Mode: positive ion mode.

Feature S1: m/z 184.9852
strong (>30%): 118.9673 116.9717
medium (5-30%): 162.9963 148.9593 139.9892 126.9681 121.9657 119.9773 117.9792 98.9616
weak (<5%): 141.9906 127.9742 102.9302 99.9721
Likely inorganic or metal-containing ion. Elutes at 681 s.

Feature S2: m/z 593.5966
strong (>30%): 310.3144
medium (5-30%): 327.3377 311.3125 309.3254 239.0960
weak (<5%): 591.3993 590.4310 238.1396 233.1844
Best ion formula, uncertain: C38H77N2O2+. This spectrum alone may not be enough to confirm it. Some main peaks are unassigned, so the spectrum may be mixed. Elutes at 708 s.

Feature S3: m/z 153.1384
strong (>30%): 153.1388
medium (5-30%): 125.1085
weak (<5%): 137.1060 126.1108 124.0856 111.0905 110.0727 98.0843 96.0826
Composition C9H17N2+; not identified further. This scan alone may not settle the call. Elutes at 727 s.

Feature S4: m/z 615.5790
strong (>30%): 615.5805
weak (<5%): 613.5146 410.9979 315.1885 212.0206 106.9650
Composition C38H76N2NaO2+; not identified further. This ion alone may not settle the call. Elutes at 707 s.

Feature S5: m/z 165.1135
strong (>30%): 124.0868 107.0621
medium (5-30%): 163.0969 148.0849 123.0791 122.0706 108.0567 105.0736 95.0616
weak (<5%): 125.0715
Composition C8H13N4+; not identified further. This scan alone may not settle the call. Elutes at 735 s.
Peak formulas, by exact mass: 122.0706 C6H8N3+ loss of C2H5N; 123.0791 C6H9N3+•; 124.0868 C6H10N3+ loss of C2H3N

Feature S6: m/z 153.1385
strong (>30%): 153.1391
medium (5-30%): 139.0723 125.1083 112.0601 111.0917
Composition C9H17N2+; not identified further. Elutes at 705 s.

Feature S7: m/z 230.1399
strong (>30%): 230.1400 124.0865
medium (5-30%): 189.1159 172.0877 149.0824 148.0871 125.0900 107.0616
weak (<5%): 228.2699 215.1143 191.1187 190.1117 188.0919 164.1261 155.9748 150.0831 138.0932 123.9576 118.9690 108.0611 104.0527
Best ion formula, uncertain: C12H16N5+. This scan alone may not settle the call. Elutes at 738 s.
Peak formulas, by exact mass: 124.0865 C6H10N3+ loss of C6H6N2; 148.0871 C8H10N3+ loss of C4H6N2; 149.0824 C7H9N4+ loss of C5H7N; 172.0877 C10H10N3+ loss of C2H6N2; 230.1400 C12H16N5+ (precursor)

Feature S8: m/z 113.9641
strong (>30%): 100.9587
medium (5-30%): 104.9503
Likely inorganic or metal-containing ion. This scan alone may not settle the call. Elutes at 742 s.

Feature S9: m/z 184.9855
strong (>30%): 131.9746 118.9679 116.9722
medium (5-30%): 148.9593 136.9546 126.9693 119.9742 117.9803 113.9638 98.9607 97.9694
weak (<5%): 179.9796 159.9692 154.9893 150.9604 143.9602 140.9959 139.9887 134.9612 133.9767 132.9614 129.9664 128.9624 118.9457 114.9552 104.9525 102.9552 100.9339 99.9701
Likely inorganic or metal-containing ion. Elutes at 743 s.

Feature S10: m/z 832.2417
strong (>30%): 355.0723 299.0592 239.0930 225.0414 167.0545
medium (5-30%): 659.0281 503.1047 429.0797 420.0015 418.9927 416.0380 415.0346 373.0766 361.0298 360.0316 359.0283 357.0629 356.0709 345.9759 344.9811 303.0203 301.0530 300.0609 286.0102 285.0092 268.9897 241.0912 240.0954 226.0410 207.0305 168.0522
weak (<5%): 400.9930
Likely siloxane background ion. Elutes at 714 s.

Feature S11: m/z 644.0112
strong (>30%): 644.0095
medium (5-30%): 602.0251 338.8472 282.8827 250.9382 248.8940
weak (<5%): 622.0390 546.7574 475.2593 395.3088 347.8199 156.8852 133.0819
Likely inorganic or metal-containing ion. Elutes at 754 s.

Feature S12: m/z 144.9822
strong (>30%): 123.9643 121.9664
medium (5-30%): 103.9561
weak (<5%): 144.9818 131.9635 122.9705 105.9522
Likely inorganic or metal-containing ion. Elutes at 730 s.

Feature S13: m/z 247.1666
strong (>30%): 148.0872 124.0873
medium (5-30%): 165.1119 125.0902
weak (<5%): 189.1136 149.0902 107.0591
Best ion formula, uncertain: C12H19N6+. Elutes at 732 s.
Peak formulas, by exact mass: 124.0873 C6H10N3+ loss of C6H9N3; 148.0872 C8H10N3+ loss of C4H9N3; 189.1136 C10H13N4+ loss of C2H6N2

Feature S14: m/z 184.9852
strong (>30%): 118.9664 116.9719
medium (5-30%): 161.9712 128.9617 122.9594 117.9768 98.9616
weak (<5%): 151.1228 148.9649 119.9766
Likely inorganic or metal-containing ion. Elutes at 711 s.

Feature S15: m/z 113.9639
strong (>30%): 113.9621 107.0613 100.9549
Likely inorganic or metal-containing ion. Elutes at 743 s.

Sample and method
Listed for the study as a whole: Alouatta sara, Amazona leucocephala, apteryx mantelli, Arapaima gigas
Mass spectrometer: maXis
Run details: method: Kinetex Polar C18, qTOF maXis, positive mode; extract: methanol, 6x diluted
Title: FB-IIN-GNPS Bile acids animal extracts 88 pos
Repository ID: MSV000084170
